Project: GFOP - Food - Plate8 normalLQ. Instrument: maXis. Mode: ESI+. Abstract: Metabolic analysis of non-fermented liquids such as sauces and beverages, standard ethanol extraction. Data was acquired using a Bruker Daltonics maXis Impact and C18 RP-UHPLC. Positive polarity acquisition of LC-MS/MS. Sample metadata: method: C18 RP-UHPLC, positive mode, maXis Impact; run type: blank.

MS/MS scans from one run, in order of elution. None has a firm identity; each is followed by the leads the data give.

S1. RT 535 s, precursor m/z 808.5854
86.0820 11
86.0979 40
95.0849 11
109.1018 14
135.1181 11
146.9816 800 C2H5NaO4P+
147.9842 15
148.9852 12
164.9907 60
184.0731 236
263.2382 23
307.2609 11
465.2315 40
502.3342 35
506.3641 15
524.3062 22
603.5346 250
604.5358 121
605.5403 24
625.4094 15
625.5176 445
626.5201 197
627.5264 50
747.4925 20
749.5094 509 C41H75NaO8P+ (C3H9N lost)
750.5112 255
751.5165 67
808.5828 999 precursor
Assignment: Likely formula C44H84NO8P ([M+Na]+, ion C44H84NNaO8P+). (p = 0.70)

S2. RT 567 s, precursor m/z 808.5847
86.0975 48
95.0886 22
123.1187 35
125.0001 27
146.9814 893 C2H5NaO4P+
151.1130 16
164.9926 74 C2H7NaO5P+
165.1712 16
184.0740 942
185.0752 47
263.2349 25
307.2621 78
308.2680 27
465.2389 37
469.2737 22
502.3259 37
524.3084 20
603.5332 221
604.5369 129
605.5443 35
625.5202 626
626.5192 235
627.5255 77
749.5110 640 C41H75NaO8P+ (C3H9N lost)
750.5110 279
751.5228 69 C41H77NaO8P+ (C3H7N lost)
805.5507 17
808.5834 999 precursor
Assignment: Ion formula probably C44H84NNaO8P+. Another ion of the same compound would help confirm this. (p = 0.84)

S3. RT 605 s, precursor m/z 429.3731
95.0867 19
135.0811 32
136.0882 30
137.0589 19
137.0959 60 C9H13O+
149.0957 88 C10H13O+
151.0755 56 C9H11O2+
159.1176 33
163.1127 108 C11H15O+
164.0834 194 C10H12O2+•
164.1166 23
165.0910 999 C10H13O2+
166.0948 127
167.0710 74
175.1123 42 C12H15O+
177.0914 114 C11H13O2+
179.1057 20
187.1140 21
189.1260 25
191.1068 100 C12H15O2+
201.1257 20
205.1230 147 C13H17O2+
206.1239 25
219.1361 50
233.1548 22
247.1698 18
303.2325 21
429.3712 100 precursor
Assignment: Likely formula C29H48O2 ([M+H]+, ion C29H49O2+). (p = 0.74).
Candidates for C29H48O2 [M+H]+, with the chance of each: C=C(C)CCCC(C)CCCC(C)CCCC1(C)CCc2c(C)c(O)c(C)c(C)c2O1: 0.30; C=C(C)C(CCC(C)CCCC(C)C)CCC1(C)CCc2c(C)c(O)c(C)c(C)c2O1: 0.03; not listed: 0.67

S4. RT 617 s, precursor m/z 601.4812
321.2387 319 C18H34NaO3+
322.2430 57
558.0132 60
599.4231 39
599.4636 40
601.4805 999 precursor
Assignment: Likely formula C36H66O5 ([M+Na]+, ion C36H66NaO5+). (p = 0.73).
Candidates for C36H66O5 [M+Na]+, with the chance of each: CCCCCCC(O)CC=CCCCCCCCC(=O)OC(=O)CCCCCCCC=CCC(O)CCCCCC: 0.07; 12-[(12R)-12-hydroxyoctadec-9-enoyl]oxyoctadec-2-enoic acid, CCCCCCC(O)CC=CCCCCCCCC(=O)OC(CCCCCC)CCCCCCCCC=CC(=O)O: 0.06; not listed: 0.87

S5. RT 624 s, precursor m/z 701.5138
95.0850 69 C7H11+
97.1014 55 C7H13+
109.1008 59 C8H13+
123.1121 66
133.0903 56
155.0101 54 C3H8O5P+
263.2387 129
264.2378 43
307.2641 153
309.2784 44
341.3039 87 C21H41O3+
600.5005 121
601.5162 216 C39H69O4+ (H5O4P lost)
602.5168 136
603.5350 999 C39H71O4+ (H3PO4 lost)
604.5389 466
605.5412 67
Assignment: [M+H]+ of C39H73O8P; a weak lead is 1-palmitoyl-2-linoleoyl-glycero-3-phosphoethanol, CCCCCC=CCC=CCCCCCCCC(=O)OC(COC(=O)CCCCCCCCCCCCCCC)COP(=O)(O)OCC or something close to it. This scan alone may not settle the call. (p = 0.53).
Candidates for C39H73O8P [M+H]+, with the chance of each: 1-palmitoyl-2-linoleoyl-glycero-3-phosphoethanol, CCCCCC=CCC=CCCCCCCCC(=O)OC(COC(=O)CCCCCCCCCCCCCCC)COP(=O)(O)OCC: 0.53; CCCCCC=CCC=CCCCCCCCC(=O)OCC(COP(=O)(O)OCC)OC(=O)CCCCCCCCCCCCCCC: 0.11; CCCCCC=CCC=CCCCCCCCCCC(=O)OC(COC(=O)CCCCCCCCCCCCC)COP(=O)(O)OCC: 0.04; CCCCCCCC=CCCCCCCCC(=O)OCC(COP(=O)(O)OCC)OC(=O)CCCCCCCC=CCCCCCCC: 0.03; not listed: 0.29

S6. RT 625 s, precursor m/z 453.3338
187.0365 999 C9H8NaO3+
188.0409 100
205.0485 48
453.3345 227 precursor
Assignment: Ion formula probably C28H46NaO3+. (p = 0.58).
Candidates for C28H46O3 [M+Na]+, with the chance of each: Cc1c(O)cc2c(c1C=O)OC(C)(CCCC(C)CCCC(C)CCCC(C)C)CC2: 0.11; Cc1cc(O)c(C=O)c2c1OC(C)(CCCC(C)CCCC(C)CCCC(C)C)CC2: 0.10; CC(=O)c1c(O)ccc2c1OC(C)(CCCC(C)CCCC(C)CCCC(C)C)CC2: 0.06; CC(=O)c1cc2c(cc1O)OC(C)(CCCC(C)CCCC(C)CCCC(C)C)CC2: 0.04; not listed: 0.69

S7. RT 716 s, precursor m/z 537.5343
254.2433 18
281.2957 159 C18H37N2+
282.2793 999 C18H36NO+
283.2834 252
284.2860 32
299.2587 16
299.3056 226 C18H39N2O+
300.3130 55
310.3051 25
Assignment: [M+H]+ of C34H68N2O2; a weak lead is N-[2-(hexadecanoylamino)ethyl]hexadecanamide, CCCCCCCCCCCCCCCC(=O)NCCNC(=O)CCCCCCCCCCCCCCC or something close to it. (p = 0.68).
Candidates for C34H68N2O2 [M+H]+, with the chance of each: N-[2-(hexadecanoylamino)ethyl]hexadecanamide, CCCCCCCCCCCCCCCC(=O)NCCNC(=O)CCCCCCCCCCCCCCC: 0.68; not listed: 0.32

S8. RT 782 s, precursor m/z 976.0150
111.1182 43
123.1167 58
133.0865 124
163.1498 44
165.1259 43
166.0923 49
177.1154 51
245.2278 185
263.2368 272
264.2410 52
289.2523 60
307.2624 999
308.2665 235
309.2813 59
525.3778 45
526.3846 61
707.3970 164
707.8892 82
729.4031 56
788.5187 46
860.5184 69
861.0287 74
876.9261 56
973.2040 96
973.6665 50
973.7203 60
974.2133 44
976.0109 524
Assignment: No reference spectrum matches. Formula: undetermined. By mass alone: 123.1167 C9H15+.

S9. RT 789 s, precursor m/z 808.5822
89.0624 57
95.0863 67 C7H11+
109.1020 64 C8H13+
133.0866 91
146.9812 747 C2H5NaO4P+
158.9626 80
164.9876 69
166.0906 58
175.1472 58 C13H19+
177.1123 109
184.0733 343
226.9495 130
245.2286 76
263.2370 120
307.2650 503
308.2671 81
603.5338 271
604.5295 96
625.5201 644
626.5184 280
627.5187 94
749.5063 725 C41H75NaO8P+ (C3H9N lost)
750.5080 355
751.5290 79
805.2459 71
805.5729 63
806.5481 71
808.5815 999 precursor
Assignment: The ion is C44H84NNaO8P+. Likely class: Glycerophospholipids. (p = 0.95)

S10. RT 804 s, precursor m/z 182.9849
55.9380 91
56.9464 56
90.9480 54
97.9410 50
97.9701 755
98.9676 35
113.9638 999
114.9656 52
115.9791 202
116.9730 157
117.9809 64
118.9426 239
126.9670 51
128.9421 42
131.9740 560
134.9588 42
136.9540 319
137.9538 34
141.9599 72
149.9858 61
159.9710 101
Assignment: Likely inorganic or metal-containing ion. (p = 0.80)
